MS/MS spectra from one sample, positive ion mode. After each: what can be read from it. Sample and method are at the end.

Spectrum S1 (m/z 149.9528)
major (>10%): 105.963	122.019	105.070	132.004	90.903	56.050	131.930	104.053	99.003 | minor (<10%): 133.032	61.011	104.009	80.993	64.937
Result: Mass differences fit CO2 to 105.963. Retention 105 s.

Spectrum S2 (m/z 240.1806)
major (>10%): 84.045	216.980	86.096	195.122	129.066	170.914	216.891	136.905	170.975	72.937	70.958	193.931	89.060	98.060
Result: Ion formula probably C10H26NO5+. This spectrum alone may not be enough to confirm it. Retention 93 s.

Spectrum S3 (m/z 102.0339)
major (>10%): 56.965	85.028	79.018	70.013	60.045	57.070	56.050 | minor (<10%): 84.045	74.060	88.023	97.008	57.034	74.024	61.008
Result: No confident match or formula. Retention 85 s.

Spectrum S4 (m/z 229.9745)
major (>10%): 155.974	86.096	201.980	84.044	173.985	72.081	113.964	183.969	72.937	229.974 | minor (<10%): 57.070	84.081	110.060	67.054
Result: Reads as iron adduct ion (FeC6H8NO5+). Confidence 0.84. Retention 61 s.

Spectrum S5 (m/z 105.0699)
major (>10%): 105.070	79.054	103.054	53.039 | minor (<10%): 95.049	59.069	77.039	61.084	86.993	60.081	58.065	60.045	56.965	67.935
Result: Ion formula C8H9+; adduct and structure open. A better scan would help confirm this. Confidence 0.92. Retention 98 s.
Fragment ions: m/z 105.070 C8H9+ precursor | m/z 79.054 C6H7+ (loss of C2H2) | m/z 77.039 C6H5+ (loss of C2H4) | m/z 53.039 C4H5+ (loss of C4H4)

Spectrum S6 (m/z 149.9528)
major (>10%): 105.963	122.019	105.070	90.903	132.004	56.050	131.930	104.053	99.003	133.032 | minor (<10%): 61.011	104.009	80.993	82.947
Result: Mass differences fit CO2 to 105.963. Retention 73 s.

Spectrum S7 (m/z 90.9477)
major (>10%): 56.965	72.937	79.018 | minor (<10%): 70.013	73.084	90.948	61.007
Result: Mass differences fit H2O to 72.937. Retention 65 s.

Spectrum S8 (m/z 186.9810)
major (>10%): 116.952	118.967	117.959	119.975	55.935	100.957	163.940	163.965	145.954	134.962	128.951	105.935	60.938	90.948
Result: Likely inorganic or metal-containing ion. Confidence 0.80. Retention 93 s.

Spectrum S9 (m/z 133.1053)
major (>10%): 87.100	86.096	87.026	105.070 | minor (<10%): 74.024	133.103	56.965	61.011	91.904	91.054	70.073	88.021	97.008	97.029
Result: Ion formula C6H14NO2+; adduct and structure open. What was isolated is the M+1 isotope of that ion. Retention 52 s.

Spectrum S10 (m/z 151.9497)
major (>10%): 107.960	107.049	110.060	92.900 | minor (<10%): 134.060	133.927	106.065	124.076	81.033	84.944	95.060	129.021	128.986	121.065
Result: Mass differences fit CO2 to 107.960. Retention 107 s.

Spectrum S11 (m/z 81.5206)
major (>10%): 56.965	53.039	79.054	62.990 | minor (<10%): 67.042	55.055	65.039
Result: No confident match or formula. Retention 57 s.

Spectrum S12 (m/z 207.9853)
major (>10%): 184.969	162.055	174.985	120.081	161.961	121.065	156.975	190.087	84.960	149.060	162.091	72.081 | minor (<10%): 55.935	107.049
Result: No confident match or formula. Retention 82 s.

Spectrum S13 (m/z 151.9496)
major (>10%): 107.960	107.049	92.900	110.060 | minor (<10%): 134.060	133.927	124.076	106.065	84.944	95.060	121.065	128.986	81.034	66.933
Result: Mass differences fit CO2 to 107.960. Retention 62 s.

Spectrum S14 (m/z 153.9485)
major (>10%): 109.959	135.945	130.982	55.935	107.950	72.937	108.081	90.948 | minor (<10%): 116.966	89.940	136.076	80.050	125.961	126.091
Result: Mass differences fit CO2 to 109.959. Retention 62 s.

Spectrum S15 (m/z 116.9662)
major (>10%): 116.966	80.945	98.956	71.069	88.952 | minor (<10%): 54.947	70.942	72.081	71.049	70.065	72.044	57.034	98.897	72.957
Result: Mass differences fit H2O to 98.956, 2 H2O to 80.945. Retention 70 s.

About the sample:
MS platform: Q Exactive
Study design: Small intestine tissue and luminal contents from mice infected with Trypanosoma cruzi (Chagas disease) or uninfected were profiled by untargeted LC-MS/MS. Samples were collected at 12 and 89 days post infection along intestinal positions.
This injection: method: C8 reverse phase, positive mode, Q Exactive ddMS2; run type: blank
Data set: Mice GIMap Small-Intestine Positive
